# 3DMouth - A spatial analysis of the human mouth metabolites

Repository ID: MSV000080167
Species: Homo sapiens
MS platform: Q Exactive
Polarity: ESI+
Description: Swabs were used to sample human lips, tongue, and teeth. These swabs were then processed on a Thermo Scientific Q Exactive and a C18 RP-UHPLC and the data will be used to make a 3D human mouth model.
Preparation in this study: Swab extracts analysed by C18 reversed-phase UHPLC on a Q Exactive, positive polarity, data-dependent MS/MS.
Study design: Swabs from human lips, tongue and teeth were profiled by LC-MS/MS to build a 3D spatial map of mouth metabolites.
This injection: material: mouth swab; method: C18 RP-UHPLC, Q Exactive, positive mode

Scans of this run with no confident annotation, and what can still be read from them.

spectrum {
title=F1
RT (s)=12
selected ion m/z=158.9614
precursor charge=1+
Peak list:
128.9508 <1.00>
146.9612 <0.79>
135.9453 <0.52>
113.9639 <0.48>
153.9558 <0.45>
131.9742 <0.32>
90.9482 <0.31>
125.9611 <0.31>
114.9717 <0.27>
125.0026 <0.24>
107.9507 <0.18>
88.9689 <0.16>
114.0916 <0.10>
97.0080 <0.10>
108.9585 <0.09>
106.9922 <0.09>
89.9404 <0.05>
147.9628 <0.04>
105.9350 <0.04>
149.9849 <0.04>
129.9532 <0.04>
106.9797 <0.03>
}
Likely inorganic or metal-containing ion. (p = 0.80)

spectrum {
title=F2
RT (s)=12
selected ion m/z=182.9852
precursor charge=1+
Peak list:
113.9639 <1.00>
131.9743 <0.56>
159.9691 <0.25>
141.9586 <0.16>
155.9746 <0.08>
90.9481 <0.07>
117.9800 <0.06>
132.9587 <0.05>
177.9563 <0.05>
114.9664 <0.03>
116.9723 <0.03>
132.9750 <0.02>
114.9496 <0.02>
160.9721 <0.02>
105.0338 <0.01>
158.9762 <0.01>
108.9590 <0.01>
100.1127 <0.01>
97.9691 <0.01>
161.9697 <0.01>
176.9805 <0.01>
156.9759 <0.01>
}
Likely inorganic or metal-containing ion. (p = 0.80)

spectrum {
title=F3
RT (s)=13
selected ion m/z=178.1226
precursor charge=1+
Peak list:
178.1225 <1.00> <C11H16NO+ precursor>
119.0493 <0.48> <C8H7O+ (C3H9N lost)>
91.0547 <0.16> <C7H7+ (C4H9NO lost)>
174.9848 <0.13>
155.9745 <0.10>
172.9526 <0.08>
120.0526 <0.05>
132.1038 <0.02>
88.0227 <0.02>
121.0661 <0.02>
90.9490 <0.02>
132.9599 <0.02>
141.9610 <0.01>
137.9654 <0.01>
131.9758 <0.01>
128.9517 <0.01>
113.9649 <0.01>
92.0588 <0.01>
156.9756 <0.01>
149.9862 <0.01>
118.9444 <0.01>
118.0880 <0.01>
}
Ion formula probably C11H16NO+. (p = 0.87)

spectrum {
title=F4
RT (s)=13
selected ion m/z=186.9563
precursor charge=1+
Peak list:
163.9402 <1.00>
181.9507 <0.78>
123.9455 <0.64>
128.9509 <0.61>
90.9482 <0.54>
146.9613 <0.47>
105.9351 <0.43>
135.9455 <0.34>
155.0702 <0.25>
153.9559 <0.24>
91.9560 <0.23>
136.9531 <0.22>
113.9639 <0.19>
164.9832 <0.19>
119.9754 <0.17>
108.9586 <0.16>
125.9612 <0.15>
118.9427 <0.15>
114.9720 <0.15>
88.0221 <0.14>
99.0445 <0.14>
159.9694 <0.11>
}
Likely inorganic or metal-containing ion. (p = 0.80)

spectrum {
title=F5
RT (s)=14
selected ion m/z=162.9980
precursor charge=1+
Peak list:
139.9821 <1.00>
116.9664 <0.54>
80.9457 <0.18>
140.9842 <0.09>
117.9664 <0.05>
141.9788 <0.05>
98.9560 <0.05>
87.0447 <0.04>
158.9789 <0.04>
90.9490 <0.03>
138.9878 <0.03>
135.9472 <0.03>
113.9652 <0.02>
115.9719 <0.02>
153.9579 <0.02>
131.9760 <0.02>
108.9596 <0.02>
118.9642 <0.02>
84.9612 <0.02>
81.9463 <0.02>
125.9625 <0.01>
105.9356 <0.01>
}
Likely inorganic or metal-containing ion. (p = 0.80)

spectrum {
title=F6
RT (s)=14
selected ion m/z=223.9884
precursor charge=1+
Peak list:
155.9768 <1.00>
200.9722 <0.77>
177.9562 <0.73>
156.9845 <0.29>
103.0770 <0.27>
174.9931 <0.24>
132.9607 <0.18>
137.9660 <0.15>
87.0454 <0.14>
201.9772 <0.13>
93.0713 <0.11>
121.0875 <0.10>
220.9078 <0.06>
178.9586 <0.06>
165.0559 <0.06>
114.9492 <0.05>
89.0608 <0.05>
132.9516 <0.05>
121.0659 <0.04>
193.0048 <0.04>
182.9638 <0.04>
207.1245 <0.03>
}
Likely inorganic or metal-containing ion. (p = 0.80)

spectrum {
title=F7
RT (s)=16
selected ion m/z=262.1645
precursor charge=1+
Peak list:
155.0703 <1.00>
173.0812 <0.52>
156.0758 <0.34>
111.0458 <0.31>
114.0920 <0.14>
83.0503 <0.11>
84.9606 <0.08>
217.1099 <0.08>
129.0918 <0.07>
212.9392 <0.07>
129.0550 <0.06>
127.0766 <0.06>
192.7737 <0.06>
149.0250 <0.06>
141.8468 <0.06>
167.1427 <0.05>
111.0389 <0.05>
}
Ion formula probably C12H24NO5+. A better scan would help confirm this. Some main peaks are unassigned, so the spectrum may be mixed.

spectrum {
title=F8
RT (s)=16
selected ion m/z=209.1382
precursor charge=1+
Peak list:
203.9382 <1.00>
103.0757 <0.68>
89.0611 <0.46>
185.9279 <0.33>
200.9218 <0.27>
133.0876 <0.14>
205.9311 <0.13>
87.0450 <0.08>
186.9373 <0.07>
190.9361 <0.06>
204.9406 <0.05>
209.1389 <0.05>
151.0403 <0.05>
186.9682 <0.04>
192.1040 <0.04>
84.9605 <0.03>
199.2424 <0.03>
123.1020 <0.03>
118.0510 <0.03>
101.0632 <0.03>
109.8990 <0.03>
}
Composition C9H21O5+; not identified further. Some main peaks are unassigned, so the spectrum may be mixed.

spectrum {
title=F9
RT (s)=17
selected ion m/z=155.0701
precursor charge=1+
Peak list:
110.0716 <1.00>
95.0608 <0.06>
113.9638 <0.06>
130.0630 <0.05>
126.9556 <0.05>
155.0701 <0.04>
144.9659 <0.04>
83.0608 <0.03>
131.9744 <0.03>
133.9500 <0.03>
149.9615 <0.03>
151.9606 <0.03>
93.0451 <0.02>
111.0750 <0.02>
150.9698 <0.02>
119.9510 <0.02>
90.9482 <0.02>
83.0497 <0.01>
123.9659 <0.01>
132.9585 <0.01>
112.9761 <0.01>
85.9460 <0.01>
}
Ion formula probably C8H11O3+. A better scan would help confirm this.

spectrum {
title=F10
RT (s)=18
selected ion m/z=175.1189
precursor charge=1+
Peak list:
100.0761 <1.00> <C5H10NO+ (CH5N3O lost)>
115.0995 <0.83>
114.0916 <0.77>
175.1185 <0.57> <C6H15N4O2+ precursor>
116.0708 <0.37> <C5H10NO2+ (CH5N3 lost)>
130.0974 <0.14> <C5H12N3O+ (CH3NO lost)>
158.0923 <0.12> <C6H12N3O2+ (NH3 lost)>
159.0764 <0.08>
113.0711 <0.06> <C5H9N2O+ (CH6N2O lost)>
112.0871 <0.05> <C5H10N3+ (CH5NO2 lost)>
157.1083 <0.04>
84.0813 <0.03>
101.0793 <0.03>
128.1434 <0.02>
149.0122 <0.02>
132.1018 <0.02>
152.9386 <0.02>
151.9380 <0.02>
128.9507 <0.02>
117.0741 <0.02>
84.9602 <0.02>
146.0810 <0.02>
}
Tentatively Arginine, NC(N)=NCCCC(N)C(=O)O (C6H14N4O2, [M+H]+). (p = 0.64).
Ranked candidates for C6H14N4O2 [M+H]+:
  Arginine, NC(N)=NCCCC(N)C(=O)O: 64%
  something else: 36%

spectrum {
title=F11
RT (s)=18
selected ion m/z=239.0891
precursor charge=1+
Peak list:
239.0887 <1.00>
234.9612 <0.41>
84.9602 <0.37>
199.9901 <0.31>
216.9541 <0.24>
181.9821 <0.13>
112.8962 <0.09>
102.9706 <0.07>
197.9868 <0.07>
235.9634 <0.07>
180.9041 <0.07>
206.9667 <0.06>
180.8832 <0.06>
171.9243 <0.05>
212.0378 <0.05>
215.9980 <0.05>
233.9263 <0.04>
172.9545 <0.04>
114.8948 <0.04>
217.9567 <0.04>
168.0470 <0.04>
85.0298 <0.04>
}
Composition C10H16NaO5+; not identified further. Another ion of the same compound would help confirm this. Some main peaks are unassigned, so the spectrum may be mixed.

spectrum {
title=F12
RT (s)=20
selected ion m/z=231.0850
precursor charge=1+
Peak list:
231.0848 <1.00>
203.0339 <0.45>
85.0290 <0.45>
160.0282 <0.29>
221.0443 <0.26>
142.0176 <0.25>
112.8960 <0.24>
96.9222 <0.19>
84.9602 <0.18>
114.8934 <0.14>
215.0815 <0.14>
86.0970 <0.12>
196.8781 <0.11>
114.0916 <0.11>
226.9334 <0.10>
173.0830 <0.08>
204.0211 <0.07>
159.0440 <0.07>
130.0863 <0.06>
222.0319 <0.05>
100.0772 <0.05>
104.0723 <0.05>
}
Ion formula probably C9H12N4NaO2+. Another ion of the same compound would help confirm this. Some main peaks are unassigned, so the spectrum may be mixed.

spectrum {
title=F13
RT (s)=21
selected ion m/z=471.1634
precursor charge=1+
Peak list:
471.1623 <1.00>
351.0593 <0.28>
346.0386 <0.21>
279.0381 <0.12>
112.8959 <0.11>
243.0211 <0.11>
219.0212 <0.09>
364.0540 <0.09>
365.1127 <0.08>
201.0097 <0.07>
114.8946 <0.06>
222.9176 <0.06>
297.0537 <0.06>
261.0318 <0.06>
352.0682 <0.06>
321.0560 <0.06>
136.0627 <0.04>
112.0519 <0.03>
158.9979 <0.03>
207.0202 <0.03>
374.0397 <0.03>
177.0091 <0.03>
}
Ion formula probably C20H32KO10+. Another ion of the same compound would help confirm this.

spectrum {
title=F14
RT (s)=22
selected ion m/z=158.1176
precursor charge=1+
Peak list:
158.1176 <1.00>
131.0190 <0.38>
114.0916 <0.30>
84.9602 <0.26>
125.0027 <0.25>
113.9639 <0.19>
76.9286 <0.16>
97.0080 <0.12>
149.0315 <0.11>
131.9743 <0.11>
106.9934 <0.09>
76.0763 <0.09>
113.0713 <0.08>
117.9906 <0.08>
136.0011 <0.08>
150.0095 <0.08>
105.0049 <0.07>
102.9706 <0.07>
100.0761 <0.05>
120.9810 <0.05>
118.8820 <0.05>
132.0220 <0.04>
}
Ion formula probably C8H16NO2+.

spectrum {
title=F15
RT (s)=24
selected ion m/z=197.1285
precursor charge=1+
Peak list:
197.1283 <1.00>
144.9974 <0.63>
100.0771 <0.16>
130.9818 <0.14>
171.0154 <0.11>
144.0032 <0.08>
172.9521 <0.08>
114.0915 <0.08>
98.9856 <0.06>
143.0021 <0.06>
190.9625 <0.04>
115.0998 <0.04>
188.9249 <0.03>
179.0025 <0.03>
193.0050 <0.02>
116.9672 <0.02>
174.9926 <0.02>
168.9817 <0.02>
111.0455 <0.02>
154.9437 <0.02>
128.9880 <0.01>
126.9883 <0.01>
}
Ion formula probably C10H17N2O2+. A better scan would help confirm this.
